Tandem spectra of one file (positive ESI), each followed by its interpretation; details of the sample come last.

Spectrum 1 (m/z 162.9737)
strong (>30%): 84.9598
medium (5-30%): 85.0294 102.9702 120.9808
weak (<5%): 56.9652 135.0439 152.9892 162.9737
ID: Likely inorganic or metal-containing ion. Estimated probability 0.80. Elutes at 26 s.

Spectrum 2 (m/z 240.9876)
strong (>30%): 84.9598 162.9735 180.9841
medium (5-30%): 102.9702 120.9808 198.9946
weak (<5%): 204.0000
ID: Likely inorganic or metal-containing ion. This scan alone may not settle the call. Estimated probability 0.78. Elutes at 43 s.

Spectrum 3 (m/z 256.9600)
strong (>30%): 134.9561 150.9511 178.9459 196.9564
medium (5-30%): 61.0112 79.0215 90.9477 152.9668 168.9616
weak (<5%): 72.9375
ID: Likely inorganic or metal-containing ion. Estimated probability 0.80. Elutes at 49 s.

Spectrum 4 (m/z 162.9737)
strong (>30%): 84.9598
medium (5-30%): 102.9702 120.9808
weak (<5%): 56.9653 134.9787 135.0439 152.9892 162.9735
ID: Likely inorganic or metal-containing ion. Estimated probability 0.80. Elutes at 56 s.

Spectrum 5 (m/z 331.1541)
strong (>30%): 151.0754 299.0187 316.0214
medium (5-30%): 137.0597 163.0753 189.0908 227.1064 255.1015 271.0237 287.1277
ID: Ion C19H23O5+, likely [M+H]+ of C19H22O5; structure open. Elutes at 66 s.

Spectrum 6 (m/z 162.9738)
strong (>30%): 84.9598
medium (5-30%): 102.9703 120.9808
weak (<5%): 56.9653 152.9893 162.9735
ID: Likely inorganic or metal-containing ion. Estimated probability 0.80. Elutes at 72 s.

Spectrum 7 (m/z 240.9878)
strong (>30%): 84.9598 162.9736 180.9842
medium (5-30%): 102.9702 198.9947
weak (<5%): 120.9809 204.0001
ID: Likely inorganic or metal-containing ion. This scan alone may not settle the call. Estimated probability 0.78. Elutes at 74 s.

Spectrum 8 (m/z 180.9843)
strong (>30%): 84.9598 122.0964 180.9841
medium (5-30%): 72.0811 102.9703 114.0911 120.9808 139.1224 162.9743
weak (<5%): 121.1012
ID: Likely calcium adduct ion: CaC3H9O4S+. Estimated probability 0.82. Elutes at 84 s.

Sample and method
Acquired on: Q Exactive
Preparation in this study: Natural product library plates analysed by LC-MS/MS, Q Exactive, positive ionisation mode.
Sample: method: Q Exactive, positive mode; material: natural product library plate
Dataset: NIH NPAC ACONN Natural Products - Q-Exactive - Positive
Tags: Natural Products
